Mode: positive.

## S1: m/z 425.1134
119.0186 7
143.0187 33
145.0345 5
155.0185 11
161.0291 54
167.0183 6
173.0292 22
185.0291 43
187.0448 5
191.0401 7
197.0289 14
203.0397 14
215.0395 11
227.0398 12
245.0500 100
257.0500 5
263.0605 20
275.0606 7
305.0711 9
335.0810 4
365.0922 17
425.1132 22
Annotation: Neutral losses: C2H4O2 to 365.0922, C6H10O5 to 263.0605, C6H12O6 to 245.0500. CE 27.5.

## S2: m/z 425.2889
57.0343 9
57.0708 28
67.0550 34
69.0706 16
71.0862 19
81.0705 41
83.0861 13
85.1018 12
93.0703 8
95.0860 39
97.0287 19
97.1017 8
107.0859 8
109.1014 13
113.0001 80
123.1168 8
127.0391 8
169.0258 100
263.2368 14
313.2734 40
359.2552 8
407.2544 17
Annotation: Ion formula probably C24H41O6+. Confidence 0.66. CE 27.5.
Peaks:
- 313.2734 C19H37O3+
- 263.2368 C18H31O+
- 127.0391 C6H7O3+
- 123.1168 C9H15+
- 109.1014 C8H13+
- 107.0859 C8H11+
- 97.1017 C7H13+
- 97.0287 C5H5O2+
- 95.0860 C7H11+
- 93.0703 C7H9+
- 85.1018 C6H13+
- 83.0861 C6H11+
- 81.0705 C6H9+
- 71.0862 C5H11+
- 69.0706 C5H9+
- 67.0550 C5H7+
- 57.0708 C4H9+
- 57.0343 C3H5O+

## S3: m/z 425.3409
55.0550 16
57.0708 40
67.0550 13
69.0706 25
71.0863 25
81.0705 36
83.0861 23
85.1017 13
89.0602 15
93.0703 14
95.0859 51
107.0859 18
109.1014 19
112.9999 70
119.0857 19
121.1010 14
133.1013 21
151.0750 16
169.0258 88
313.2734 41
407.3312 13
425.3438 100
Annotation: Ion formula probably C29H45O2+. Confidence 0.53. CE 27.5.
Peaks:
- 425.3438 precursor
- 407.3312 C29H43O+ (loss of H2O)
- 151.0750 C9H11O2+
- 133.1013 C10H13+
- 121.1010 C9H13+
- 119.0857 C9H11+
- 109.1014 C8H13+
- 107.0859 C8H11+
- 95.0859 C7H11+
- 93.0703 C7H9+
- 85.1017 C6H13+
- 83.0861 C6H11+
- 81.0705 C6H9+
- 71.0863 C5H11+
- 69.0706 C5H9+
- 67.0550 C5H7+
- 57.0708 C4H9+
- 55.0550 C4H7+

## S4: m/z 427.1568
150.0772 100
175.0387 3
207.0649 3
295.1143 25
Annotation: Ion formula probably C16H23N6O8+. Likely class: Purine nucleosides. Confidence 0.70. CE 27.5.
Ranked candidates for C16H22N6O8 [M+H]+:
- 0.47 CC(O)C(NC(=O)N(C)c1ncnc2c1ncn2C1OC(CO)C(O)C1O)C(=O)O
- 0.04 CN(C(=O)NC1OCC(O)C1O)c1ncnc2c1ncn2C1OC(CO)C(O)C1O
- 0.49 something else

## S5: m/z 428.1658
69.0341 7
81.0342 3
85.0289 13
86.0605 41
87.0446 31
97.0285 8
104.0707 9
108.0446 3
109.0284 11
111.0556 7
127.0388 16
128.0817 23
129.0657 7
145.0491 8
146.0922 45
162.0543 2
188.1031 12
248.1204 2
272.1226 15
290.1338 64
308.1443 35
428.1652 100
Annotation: Formula candidates: C18H26N3O9+ 0.67. If right, neutral C18H25N3O9, [M+H]+. If C18H26N3O9+: fragment formulas: 308.1443 C11H22N3O7+, 290.1338 C11H20N3O6+, 188.1031 C7H14N3O3+, 146.0922 C5H12N3O2+, 145.0491 C6H9O4+, 129.0657 C5H9N2O2+, 128.0817 C5H10N3O+, 127.0388 C6H7O3+, 111.0556 C5H7N2O+, 109.0284 C6H5O2+, 108.0446 C6H6NO+, 104.0707 C4H10NO2+, 97.0285 C5H5O2+, 87.0446 C4H7O2+, 86.0605 C4H8NO+, 85.0289 C4H5O2+, 81.0342 C5H5O+, 69.0341 C4H5O+. CE 27.5.

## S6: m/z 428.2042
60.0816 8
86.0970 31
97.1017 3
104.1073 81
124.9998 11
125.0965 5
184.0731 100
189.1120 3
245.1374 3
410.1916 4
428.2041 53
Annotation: Likely the lipid LPC 9:1;O2 (C17H34NO9P, [M+H]+). Confidence 0.78. CE 27.5.
Peaks:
- 428.2041 precursor
- 184.0731 C5H15NO4P+
- 125.0965 C8H13O+
- 124.9998 C2H6O4P+
- 104.1073 C5H14NO+
- 86.0970 C5H12N+
- 60.0816 C3H10N+

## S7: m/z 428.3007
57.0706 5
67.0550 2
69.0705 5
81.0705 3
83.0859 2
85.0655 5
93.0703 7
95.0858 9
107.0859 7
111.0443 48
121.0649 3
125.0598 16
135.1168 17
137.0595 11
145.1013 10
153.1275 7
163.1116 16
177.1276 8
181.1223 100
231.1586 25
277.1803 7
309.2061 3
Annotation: Likely formula C23H38O6 ([M+NH4]+, ion C23H42NO6+). Confidence 0.85. CE 27.5.
Peaks:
- 231.1586 C12H23O4+
- 181.1223 C11H17O2+
- 177.1276 C12H17O+
- 163.1116 C11H15O+
- 153.1275 C10H17O+
- 145.1013 C11H13+
- 137.0595 C8H9O2+
- 135.1168 C10H15+
- 125.0598 C7H9O2+
- 111.0443 C6H7O2+
- 107.0859 C8H11+
- 95.0858 C7H11+
- 93.0703 C7H9+
- 85.0655 C5H9O+
- 69.0705 C5H9+
- 57.0706 C4H9+

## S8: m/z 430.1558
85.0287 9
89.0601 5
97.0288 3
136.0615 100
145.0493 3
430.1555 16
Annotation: Tentatively Nc1ncnc2c1ncn2C1OC(CO)C(OC2OC(CO)C(O)C(O)C2O)C1O or a related isomer (C16H23N5O9, [M+H]+). Likely class: Purine nucleosides. Confidence 0.51. CE 27.5.
Peaks:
- 430.1555 precursor
- 89.0601 C4H9O2+
- 85.0287 C4H5O2+
Ranked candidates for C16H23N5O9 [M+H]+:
- 0.24 Nc1ncnc2c1ncn2C1OC(CO)C(OC2OC(CO)C(O)C(O)C2O)C1O
- 0.07 Nc1ncnc2c1ncn2C1OC(COC2OC(CO)C(O)C(O)C2O)C(O)C1O (in silico)
- 0.69 something else

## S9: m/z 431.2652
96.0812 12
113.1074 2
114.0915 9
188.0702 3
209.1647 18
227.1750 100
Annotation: By mass alone: 114.0915 C6H12NO+, 96.0812 C6H10N+. Formula candidates: C23H35N4O4+ 0.37. CE 27.5.

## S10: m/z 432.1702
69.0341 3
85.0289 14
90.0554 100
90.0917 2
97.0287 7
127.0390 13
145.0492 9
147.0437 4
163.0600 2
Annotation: Formula candidates: C15H30NO13+ 0.89. If C15H30NO13+: main product ions: 145.0492 C6H9O4+, 127.0390 C6H7O3+, 97.0287 C5H5O2+, 85.0289 C4H5O2+. CE 27.5.

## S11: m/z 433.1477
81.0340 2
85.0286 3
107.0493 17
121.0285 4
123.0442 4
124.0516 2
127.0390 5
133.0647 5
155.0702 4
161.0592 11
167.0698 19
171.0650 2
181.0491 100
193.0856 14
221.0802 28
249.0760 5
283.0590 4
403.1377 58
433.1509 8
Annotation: Likely formula C22H24O9 ([M+H]+, ion C22H25O9+). Confidence 0.85. CE 27.5.
Peaks:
- 433.1509 precursor
- 403.1377 C21H23O8+ (loss of CH2O)
- 249.0760 C13H13O5+
- 221.0802 C12H13O4+
- 193.0856 C11H13O3+
- 181.0491 C9H9O4+
- 167.0698 C9H11O3+
- 161.0592 C10H9O2+
- 133.0647 C9H9O+
- 127.0390 C6H7O3+
- 121.0285 C7H5O2+
- 107.0493 C7H7O+
Ranked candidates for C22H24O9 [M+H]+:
- 0.18 C=C(C(=O)c1cc(OC)c(O)c(OC)c1)C(CO)C(=O)c1cc(OC)c(O)c(OC)c1
- 0.09 COc1cc(C2OC(=O)C3C(c4cc(OC)c(O)c(OC)c4)OCC23)cc(OC)c1O (in silico)
- 0.73 something else

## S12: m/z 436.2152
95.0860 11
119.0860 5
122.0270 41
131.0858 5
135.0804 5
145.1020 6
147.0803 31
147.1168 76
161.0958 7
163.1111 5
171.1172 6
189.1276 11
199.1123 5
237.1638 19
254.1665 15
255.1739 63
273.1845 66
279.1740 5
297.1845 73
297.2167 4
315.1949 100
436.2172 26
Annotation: Ion formula probably C23H34NO5S+. Confidence 0.50. CE 27.5.
Peaks:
- 436.2172 precursor
- 315.1949 C20H27O3+
- 297.1845 C20H25O2+
- 279.1740 C20H23O+
- 273.1845 C18H25O2+
- 255.1739 C18H23O+
- 254.1665 C18H22O+•
- 237.1638 C18H21+
- 199.1123 C14H15O+
- 189.1276 C13H17O+
- 171.1172 C13H15+
- 163.1111 C11H15O+
- 161.0958 C11H13O+
- 147.1168 C11H15+
- 147.0803 C10H11O+
- 145.1020 C11H13+
- 135.0804 C9H11O+
- 131.0858 C10H11+
- 122.0270 C3H8NO2S+
- 119.0860 C9H11+
- 95.0860 C7H11+

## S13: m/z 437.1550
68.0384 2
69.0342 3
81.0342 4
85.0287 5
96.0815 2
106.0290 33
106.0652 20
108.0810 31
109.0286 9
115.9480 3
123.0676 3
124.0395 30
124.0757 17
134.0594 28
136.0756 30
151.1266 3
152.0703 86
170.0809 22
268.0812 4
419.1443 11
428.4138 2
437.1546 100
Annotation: Neutral losses: H2O to 419.1443. Formula candidates: C20H25N2O9+ 0.89. If right, neutral C20H24N2O9, [M+H]+. If C20H25N2O9+: main product ions: 419.1443 C20H23N2O8+, 268.0812 C12H14NO6+, 170.0809 C8H12NO3+, 152.0703 C8H10NO2+, 136.0756 C8H10NO+, 134.0594 C8H8NO+, 124.0757 C7H10NO+, 124.0395 C6H6NO2+, 109.0286 C6H5O2+, 108.0810 C7H10N+, 106.0652 C7H8N+, 106.0290 C6H4NO+, 85.0287 C4H5O2+, 81.0342 C5H5O+. CE 27.5.

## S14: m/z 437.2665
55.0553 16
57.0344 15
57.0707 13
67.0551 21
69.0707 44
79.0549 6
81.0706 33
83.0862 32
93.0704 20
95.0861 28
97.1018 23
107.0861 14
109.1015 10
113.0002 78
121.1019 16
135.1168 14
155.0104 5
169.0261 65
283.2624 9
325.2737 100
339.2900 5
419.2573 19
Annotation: Likely formula C21H41O7P ([M+H]+, ion C21H42O7P+). Likely class: Glycerophospholipids. Confidence 0.77. CE 27.5.
Peaks:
- 419.2573 C21H40O6P+ (loss of H2O)
- 339.2900 C21H39O3+ (loss of H3PO4)
- 325.2737 C20H37O3+
- 283.2624 C18H35O2+
- 169.0261 C4H10O5P+
- 155.0104 C3H8O5P+
- 135.1168 C10H15+
- 121.1019 C9H13+
- 113.0002 CH6O4P+
- 109.1015 C8H13+
- 107.0861 C8H11+
- 97.1018 C7H13+
- 95.0861 C7H11+
- 93.0704 C7H9+
- 83.0862 C6H11+
- 81.0706 C6H9+
- 79.0549 C6H7+
- 69.0707 C5H9+
- 67.0551 C5H7+
- 57.0707 C4H9+
- 57.0344 C3H5O+
- 55.0553 C4H7+
Ranked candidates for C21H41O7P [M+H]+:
- 0.16 CCCCCCCC=CCCCCCCCC(=O)OCC(O)COP(=O)(O)OC (in silico)
- 0.84 something else

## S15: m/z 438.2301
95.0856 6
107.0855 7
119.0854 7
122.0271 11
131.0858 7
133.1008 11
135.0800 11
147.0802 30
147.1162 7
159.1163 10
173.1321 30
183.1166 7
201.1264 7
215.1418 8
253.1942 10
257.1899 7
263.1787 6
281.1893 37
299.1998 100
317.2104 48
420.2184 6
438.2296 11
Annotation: Ion formula probably C23H36NO5S+. Confidence 0.80. CE 27.5.
Peaks:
- 438.2296 precursor
- 317.2104 C20H29O3+
- 299.1998 C20H27O2+
- 281.1893 C20H25O+
- 263.1787 C20H23+
- 257.1899 C18H25O+
- 253.1942 C19H25+
- 183.1166 C14H15+
- 173.1321 C13H17+
- 159.1163 C12H15+
- 147.1162 C11H15+
- 147.0802 C10H11O+
- 135.0800 C9H11O+
- 133.1008 C10H13+
- 131.0858 C10H11+
- 122.0271 C3H8NO2S+
- 119.0854 C9H11+
- 107.0855 C8H11+
- 95.0856 C7H11+
Ranked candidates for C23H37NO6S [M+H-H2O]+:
- 0.21 20-Hydroxy-leukotriene E4, NC(CSC(C=CC=CC=CCC=CCCCCCO)C(O)CCCC(=O)O)C(=O)O
- 0.79 something else

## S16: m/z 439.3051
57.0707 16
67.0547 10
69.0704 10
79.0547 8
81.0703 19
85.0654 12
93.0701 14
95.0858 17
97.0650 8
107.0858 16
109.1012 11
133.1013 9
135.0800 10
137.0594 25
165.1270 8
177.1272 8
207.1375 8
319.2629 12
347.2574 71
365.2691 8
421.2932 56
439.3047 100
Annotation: Likely formula C25H42O6 ([M+H]+, ion C25H43O6+). Confidence 0.75. CE 27.5.
Peaks:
- 439.3047 precursor
- 365.2691 C22H37O4+ (loss of C3H6O2)
- 347.2574 C22H35O3+ (loss of C3H8O3)
- 319.2629 C21H35O2+
- 207.1375 C13H19O2+
- 177.1272 C12H17O+
- 165.1270 C11H17O+
- 137.0594 C8H9O2+
- 135.0800 C9H11O+
- 133.1013 C10H13+
- 109.1012 C8H13+
- 107.0858 C8H11+
- 97.0650 C6H9O+
- 95.0858 C7H11+
- 93.0701 C7H9+
- 85.0654 C5H9O+
- 81.0703 C6H9+
- 79.0547 C6H7+
- 69.0704 C5H9+
- 67.0547 C5H7+
- 57.0707 C4H9+

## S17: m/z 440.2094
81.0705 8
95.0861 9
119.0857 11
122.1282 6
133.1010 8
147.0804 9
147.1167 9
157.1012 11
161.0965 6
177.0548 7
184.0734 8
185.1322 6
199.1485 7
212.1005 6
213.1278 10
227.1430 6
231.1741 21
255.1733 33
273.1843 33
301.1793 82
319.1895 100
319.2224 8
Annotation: Ion formula probably C22H34NO6S+. Confidence 0.55. CE 27.5.
Peaks:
- 319.1895 C19H27O4+
- 301.1793 C19H25O3+
- 273.1843 C18H25O2+
- 231.1741 C16H23O+
- 227.1430 C16H19O+
- 213.1278 C15H17O+
- 199.1485 C15H19+
- 185.1322 C14H17+
- 177.0548 C10H9O3+
- 161.0965 C11H13O+
- 157.1012 C12H13+
- 147.1167 C11H15+
- 147.0804 C10H11O+
- 133.1010 C10H13+
- 119.0857 C9H11+
- 95.0861 C7H11+
- 81.0705 C6H9+

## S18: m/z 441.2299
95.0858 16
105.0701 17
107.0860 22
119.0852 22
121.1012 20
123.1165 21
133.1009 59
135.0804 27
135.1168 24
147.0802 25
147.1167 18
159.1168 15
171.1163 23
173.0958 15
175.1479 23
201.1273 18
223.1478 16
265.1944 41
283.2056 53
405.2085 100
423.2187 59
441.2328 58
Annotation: Neutral losses: 2 H2O to 405.2085. Formula candidates: C23H37O6S+ 0.85; C26H34ClN2O2+ 0.12. If C23H37O6S+: assigned ions: 423.2187 C23H35O5S+, 405.2085 C23H33O4S+, 283.2056 C20H27O+, 265.1944 C20H25+, 223.1478 C17H19+, 201.1273 C14H17O+, 175.1479 C13H19+, 173.0958 C12H13O+, 171.1163 C13H15+, 159.1168 C12H15+, 147.1167 C11H15+, 147.0802 C10H11O+, 135.1168 C10H15+, 135.0804 C9H11O+, 133.1009 C10H13+, 123.1165 C9H15+, 121.1012 C9H13+, 119.0852 C9H11+, 107.0860 C8H11+, 105.0701 C8H9+, 95.0858 C7H11+. CE 27.5.

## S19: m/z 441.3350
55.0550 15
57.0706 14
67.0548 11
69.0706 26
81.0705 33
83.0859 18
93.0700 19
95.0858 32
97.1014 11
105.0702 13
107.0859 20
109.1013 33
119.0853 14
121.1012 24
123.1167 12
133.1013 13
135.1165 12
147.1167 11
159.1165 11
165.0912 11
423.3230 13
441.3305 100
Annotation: By mass alone: 159.1165 C12H15+, 147.1167 C11H15+, 135.1165 C10H15+, 133.1013 C10H13+, 123.1167 C9H15+, 121.1012 C9H13+, 119.0853 C9H11+, 109.1013 C8H13+, 107.0859 C8H11+, 105.0702 C8H9+, 97.1014 C7H13+, 95.0858 C7H11+, 93.0700 C7H9+, 83.0859 C6H11+, 81.0705 C6H9+, 69.0706 C5H9+, 67.0548 C5H7+, 57.0706 C4H9+. CE 27.5.

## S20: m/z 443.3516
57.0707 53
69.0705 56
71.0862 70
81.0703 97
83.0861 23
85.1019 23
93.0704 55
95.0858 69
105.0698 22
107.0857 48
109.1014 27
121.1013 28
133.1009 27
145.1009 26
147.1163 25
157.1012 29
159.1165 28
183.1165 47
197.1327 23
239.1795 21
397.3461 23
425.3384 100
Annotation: Neutral losses: CH2O2 to 397.3461. By mass alone: 159.1165 C12H15+, 157.1012 C12H13+, 147.1163 C11H15+, 145.1009 C11H13+, 133.1009 C10H13+, 121.1013 C9H13+, 109.1014 C8H13+, 107.0857 C8H11+, 105.0698 C8H9+, 95.0858 C7H11+, 93.0704 C7H9+, 85.1019 C6H13+, 83.0861 C6H11+, 81.0703 C6H9+, 71.0862 C5H11+, 69.0705 C5H9+. CE 27.5.

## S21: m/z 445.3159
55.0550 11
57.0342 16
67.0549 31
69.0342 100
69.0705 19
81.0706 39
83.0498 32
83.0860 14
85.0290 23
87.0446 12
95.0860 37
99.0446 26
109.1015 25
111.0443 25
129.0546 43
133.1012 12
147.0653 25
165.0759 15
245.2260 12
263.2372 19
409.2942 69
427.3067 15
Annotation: A weak lead: FA 18:2 ester of mannitol, C24H44O7, [M+H]+. Confidence 0.51. CE 27.5.
Peaks:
- 427.3067 C24H43O6+ (loss of H2O)
- 409.2942 C24H41O5+ (loss of 2 H2O)
- 263.2372 C18H31O+
- 165.0759 C6H13O5+
- 147.0653 C6H11O4+
- 133.1012 C10H13+
- 129.0546 C6H9O3+
- 111.0443 C6H7O2+
- 109.1015 C8H13+
- 99.0446 C5H7O2+
- 95.0860 C7H11+
- 87.0446 C4H7O2+
- 85.0290 C4H5O2+
- 83.0860 C6H11+
- 83.0498 C5H7O+
- 81.0706 C6H9+
- 69.0705 C5H9+
- 69.0342 C4H5O+
- 67.0549 C5H7+
- 57.0342 C3H5O+
- 55.0550 C4H7+

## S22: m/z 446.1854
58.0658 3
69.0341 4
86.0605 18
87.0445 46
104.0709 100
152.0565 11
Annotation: By mass alone: 104.0709 C4H10NO2+, 87.0445 C4H7O2+, 86.0605 C4H8NO+. CE 27.5.

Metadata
Source given for the study: Oryza sativa
Mass spectrometer: Q Exactive
Title: Reference metabolome of Oryza sativa, several tissues, redundant spectra removed
